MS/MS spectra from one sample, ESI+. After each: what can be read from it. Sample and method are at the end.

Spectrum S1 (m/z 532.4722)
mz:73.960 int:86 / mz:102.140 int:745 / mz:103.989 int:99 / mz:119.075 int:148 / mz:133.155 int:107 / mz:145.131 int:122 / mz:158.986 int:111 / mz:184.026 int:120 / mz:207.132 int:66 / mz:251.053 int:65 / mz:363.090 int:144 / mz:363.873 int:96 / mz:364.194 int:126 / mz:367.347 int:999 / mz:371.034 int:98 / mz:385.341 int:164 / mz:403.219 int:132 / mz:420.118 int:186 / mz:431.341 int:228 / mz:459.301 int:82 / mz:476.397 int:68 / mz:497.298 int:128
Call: Best ion formula, uncertain: C34H62NO3+. This scan alone may not settle the call. Retention time: 1315 s.

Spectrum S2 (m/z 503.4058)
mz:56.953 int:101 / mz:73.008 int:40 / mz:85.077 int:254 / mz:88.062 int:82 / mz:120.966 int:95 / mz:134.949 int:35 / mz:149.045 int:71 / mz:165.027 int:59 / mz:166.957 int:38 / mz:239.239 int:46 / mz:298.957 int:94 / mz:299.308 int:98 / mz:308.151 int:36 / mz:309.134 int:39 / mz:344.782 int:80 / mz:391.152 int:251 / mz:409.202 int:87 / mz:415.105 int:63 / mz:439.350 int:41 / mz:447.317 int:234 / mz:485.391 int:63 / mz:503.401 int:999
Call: Formula: undetermined. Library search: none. Retention time: 1299 s.

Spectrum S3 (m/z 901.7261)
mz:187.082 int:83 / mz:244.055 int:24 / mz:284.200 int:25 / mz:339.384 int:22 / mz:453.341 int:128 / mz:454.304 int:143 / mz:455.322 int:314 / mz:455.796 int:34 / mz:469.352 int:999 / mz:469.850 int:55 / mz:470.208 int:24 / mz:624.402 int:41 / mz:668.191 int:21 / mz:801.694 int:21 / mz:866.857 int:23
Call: Best ion formula, uncertain: C57H98NaO6+. Confidence 0.51. Retention time: 1301 s.
Peak formulas, by exact mass: 454.304: C27H43NaO4+•; 469.352: C27H49O6+

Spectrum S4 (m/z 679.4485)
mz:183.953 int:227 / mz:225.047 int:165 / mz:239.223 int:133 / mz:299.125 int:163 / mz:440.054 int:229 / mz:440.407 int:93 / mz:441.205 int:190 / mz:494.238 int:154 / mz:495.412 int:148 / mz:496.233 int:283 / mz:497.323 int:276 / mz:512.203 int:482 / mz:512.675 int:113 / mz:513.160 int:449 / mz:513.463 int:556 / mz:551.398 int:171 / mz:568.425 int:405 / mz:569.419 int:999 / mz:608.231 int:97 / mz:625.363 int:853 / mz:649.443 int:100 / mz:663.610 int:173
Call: Best ion formula, uncertain: C42H64O5P+. This scan alone may not settle the call. Retention time: 1300 s.

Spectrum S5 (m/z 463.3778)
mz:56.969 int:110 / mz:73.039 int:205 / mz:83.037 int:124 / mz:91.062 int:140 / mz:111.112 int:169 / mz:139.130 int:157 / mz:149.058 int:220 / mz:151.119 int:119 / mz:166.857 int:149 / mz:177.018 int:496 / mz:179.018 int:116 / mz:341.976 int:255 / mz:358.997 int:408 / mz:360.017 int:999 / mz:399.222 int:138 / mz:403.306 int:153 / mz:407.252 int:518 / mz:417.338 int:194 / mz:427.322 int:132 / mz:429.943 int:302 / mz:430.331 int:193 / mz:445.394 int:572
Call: Formula: undetermined. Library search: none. Retention time: 1308 s.

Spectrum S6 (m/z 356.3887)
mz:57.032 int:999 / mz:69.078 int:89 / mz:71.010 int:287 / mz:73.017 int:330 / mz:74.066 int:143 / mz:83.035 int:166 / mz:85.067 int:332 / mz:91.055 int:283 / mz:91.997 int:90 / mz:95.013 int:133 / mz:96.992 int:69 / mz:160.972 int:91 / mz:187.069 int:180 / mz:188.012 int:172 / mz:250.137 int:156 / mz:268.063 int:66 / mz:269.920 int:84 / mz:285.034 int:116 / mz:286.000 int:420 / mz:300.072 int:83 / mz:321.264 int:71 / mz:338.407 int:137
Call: Best ion formula, uncertain: C23H50NO+. Retention time: 1301 s.

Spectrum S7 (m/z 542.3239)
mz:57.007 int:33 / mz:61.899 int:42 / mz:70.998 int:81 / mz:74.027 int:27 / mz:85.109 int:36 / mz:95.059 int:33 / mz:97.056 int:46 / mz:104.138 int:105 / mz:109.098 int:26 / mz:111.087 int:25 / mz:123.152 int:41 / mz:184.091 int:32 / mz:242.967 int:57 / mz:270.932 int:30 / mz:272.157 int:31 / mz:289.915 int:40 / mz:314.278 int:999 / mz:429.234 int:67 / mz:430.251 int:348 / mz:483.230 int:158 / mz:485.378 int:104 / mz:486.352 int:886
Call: Best ion formula, uncertain: C26H50NNaO7P+. Another ion of the same compound would help confirm this. Retention time: 1319 s.

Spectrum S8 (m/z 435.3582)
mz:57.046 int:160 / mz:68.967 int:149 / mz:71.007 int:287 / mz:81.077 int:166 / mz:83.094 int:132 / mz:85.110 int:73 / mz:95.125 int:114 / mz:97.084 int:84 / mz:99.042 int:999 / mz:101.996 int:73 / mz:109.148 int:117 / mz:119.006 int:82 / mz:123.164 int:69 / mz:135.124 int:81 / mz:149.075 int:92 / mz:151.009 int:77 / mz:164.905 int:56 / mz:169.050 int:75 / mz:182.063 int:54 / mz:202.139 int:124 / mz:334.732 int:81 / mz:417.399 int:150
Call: Formula: undetermined. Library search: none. Retention time: 1305 s.

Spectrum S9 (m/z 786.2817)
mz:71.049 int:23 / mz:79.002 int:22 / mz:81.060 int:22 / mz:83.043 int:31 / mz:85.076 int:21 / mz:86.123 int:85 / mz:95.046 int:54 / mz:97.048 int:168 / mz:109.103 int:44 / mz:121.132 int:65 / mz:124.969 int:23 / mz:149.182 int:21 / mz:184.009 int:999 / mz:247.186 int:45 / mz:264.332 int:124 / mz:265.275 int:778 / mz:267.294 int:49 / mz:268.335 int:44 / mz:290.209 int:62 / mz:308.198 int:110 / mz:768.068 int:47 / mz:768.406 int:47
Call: Best ion formula, uncertain: C35H48NO19+. Confidence 0.54. Retention time: 1310 s.
Peak formulas, by exact mass: 184.009: C3H6NO8+; 308.198: C18H28O4+•

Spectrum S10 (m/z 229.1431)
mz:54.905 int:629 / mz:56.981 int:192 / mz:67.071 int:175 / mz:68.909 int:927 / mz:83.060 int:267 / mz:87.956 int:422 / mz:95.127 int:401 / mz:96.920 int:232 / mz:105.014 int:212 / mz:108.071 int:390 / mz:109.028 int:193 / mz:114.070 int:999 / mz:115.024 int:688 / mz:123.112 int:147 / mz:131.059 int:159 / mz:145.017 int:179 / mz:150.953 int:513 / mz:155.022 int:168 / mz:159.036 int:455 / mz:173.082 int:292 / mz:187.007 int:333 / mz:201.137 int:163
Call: Formula: undetermined. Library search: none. Retention time: 1305 s.

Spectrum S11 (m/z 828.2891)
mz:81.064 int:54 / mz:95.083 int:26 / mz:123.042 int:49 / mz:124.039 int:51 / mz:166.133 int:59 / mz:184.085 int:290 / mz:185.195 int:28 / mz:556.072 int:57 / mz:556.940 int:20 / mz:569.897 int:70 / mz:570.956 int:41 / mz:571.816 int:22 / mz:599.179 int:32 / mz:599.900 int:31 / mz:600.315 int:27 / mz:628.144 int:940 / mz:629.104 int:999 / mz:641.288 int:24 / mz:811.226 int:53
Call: Formula: undetermined. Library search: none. Retention time: 1320 s.

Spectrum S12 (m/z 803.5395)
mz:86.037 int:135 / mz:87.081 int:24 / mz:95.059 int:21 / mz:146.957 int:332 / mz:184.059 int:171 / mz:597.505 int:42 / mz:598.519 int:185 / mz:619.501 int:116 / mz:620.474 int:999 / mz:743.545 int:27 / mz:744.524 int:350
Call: Tentatively the lipid PC 36:5 (C44H78NO8P, [M+Na]+). The selected precursor is its M+1 isotope peak. Confidence 0.59. Retention time: 1320 s.

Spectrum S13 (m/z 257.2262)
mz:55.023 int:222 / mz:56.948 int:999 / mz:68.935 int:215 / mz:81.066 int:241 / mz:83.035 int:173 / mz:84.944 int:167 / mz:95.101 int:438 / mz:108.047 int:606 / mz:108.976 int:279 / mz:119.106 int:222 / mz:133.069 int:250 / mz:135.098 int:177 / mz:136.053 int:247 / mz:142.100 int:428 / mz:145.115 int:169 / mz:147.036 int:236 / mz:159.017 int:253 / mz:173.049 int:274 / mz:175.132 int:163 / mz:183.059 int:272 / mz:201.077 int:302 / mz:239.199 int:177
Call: Formula: undetermined. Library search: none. Retention time: 1319 s.

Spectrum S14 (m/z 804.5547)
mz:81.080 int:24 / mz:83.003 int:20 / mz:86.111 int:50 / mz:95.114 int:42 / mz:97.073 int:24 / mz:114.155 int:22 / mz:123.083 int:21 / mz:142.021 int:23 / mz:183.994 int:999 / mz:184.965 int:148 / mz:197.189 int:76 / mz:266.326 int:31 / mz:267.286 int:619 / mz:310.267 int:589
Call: Best ion formula, uncertain: C46H79NO8P+. Another ion of the same compound would help confirm this. Retention time: 1298 s.

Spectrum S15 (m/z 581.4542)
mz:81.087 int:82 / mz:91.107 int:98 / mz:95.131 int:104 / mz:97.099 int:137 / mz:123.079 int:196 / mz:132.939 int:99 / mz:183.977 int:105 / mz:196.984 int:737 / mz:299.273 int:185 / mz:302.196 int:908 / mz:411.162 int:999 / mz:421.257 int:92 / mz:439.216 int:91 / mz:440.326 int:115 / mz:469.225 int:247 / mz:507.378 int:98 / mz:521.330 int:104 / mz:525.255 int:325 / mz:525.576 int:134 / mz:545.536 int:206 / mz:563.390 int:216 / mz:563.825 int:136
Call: Best ion formula, uncertain: C36H62NaO4+. Another ion of the same compound would help confirm this. Retention time: 1310 s.

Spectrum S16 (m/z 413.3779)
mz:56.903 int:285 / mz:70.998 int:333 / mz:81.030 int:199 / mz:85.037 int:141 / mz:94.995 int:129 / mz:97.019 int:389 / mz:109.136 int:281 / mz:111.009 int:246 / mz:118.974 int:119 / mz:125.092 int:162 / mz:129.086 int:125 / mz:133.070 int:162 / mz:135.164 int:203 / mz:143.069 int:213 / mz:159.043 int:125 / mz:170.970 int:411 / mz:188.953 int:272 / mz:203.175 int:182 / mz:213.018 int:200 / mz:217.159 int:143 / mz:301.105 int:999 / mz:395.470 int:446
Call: Best ion formula, uncertain: C29H49O+. Retention time: 1314 s.

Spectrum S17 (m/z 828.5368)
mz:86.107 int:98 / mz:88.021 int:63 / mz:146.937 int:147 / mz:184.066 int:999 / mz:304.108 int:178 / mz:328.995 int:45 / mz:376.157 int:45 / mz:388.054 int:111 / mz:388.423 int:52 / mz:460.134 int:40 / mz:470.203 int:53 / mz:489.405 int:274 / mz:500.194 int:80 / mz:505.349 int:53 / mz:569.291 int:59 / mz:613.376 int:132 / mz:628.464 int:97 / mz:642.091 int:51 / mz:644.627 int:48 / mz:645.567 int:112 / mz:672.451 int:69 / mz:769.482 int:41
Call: Ion formula C42H80NNaO11P+; adduct and structure open. Another ion of the same compound would help confirm this. Retention time: 1314 s.

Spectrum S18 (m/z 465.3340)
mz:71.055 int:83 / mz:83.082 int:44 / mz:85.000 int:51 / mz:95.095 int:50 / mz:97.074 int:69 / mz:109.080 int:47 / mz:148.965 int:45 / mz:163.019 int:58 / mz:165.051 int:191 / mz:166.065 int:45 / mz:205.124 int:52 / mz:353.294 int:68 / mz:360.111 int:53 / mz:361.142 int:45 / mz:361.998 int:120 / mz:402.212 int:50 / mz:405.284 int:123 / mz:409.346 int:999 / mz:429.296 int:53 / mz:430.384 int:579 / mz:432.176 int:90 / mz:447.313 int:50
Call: Best ion formula, uncertain: C29H46NaO3+. Confidence 0.66. Retention time: 1301 s.
Peak formulas, by exact mass: 165.051: C7H10NaO3+
Structure candidates for C29H46O3 [M+Na]+, most likely first: Testosterone decanoate, CCCCCCCCCC(=O)OC1CCC2C3CCC4=CC(=O)CCC4(C)C3CCC12C, p=0.23; other, p=0.77

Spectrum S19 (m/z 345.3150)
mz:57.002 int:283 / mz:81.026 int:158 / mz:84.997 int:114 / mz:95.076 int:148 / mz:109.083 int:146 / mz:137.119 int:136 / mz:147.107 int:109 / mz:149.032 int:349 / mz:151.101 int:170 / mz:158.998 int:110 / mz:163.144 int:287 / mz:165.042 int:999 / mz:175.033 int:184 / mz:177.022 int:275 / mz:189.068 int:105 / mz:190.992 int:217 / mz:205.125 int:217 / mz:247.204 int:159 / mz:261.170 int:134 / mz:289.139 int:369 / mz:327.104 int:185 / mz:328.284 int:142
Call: Formula: undetermined. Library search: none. Retention time: 1319 s.

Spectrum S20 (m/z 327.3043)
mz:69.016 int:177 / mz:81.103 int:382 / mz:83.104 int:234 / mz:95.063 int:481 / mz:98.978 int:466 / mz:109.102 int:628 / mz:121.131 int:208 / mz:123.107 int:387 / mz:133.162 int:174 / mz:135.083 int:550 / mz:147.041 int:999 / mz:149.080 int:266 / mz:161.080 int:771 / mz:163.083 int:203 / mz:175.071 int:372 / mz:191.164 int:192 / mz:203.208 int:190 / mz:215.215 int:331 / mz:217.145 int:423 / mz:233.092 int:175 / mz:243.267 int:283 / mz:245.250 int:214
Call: Best ion formula, uncertain: C24H39+. This scan alone may not settle the call. Some main peaks are unassigned, so the spectrum may be mixed. Retention time: 1315 s.

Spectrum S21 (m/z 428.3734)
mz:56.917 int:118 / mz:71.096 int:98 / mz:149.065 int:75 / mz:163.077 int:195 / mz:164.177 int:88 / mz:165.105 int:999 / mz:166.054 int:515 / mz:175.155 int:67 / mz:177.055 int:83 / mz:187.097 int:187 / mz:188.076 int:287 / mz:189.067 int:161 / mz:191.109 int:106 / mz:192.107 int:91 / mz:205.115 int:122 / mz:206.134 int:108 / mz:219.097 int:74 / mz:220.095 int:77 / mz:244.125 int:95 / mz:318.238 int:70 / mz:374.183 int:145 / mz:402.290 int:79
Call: Best ion formula, uncertain: C25H50NO4+. Some main peaks are unassigned, so the spectrum may be mixed. Retention time: 1298 s.

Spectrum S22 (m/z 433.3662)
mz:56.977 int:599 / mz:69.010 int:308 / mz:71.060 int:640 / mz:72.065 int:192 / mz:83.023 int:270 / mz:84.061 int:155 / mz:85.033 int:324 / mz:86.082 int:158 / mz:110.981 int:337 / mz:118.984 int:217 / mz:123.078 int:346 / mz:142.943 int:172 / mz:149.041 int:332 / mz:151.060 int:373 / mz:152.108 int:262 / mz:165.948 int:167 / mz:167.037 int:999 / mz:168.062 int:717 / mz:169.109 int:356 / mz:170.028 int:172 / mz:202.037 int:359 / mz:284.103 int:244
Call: Formula: undetermined. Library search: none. Retention time: 1302 s.

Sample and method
Sample origin: Homo sapiens
Acquired on: Orbitrap Eclipse
Material: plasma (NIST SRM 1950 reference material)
Method: MS/MS in quadrupole linear ion trap
Study: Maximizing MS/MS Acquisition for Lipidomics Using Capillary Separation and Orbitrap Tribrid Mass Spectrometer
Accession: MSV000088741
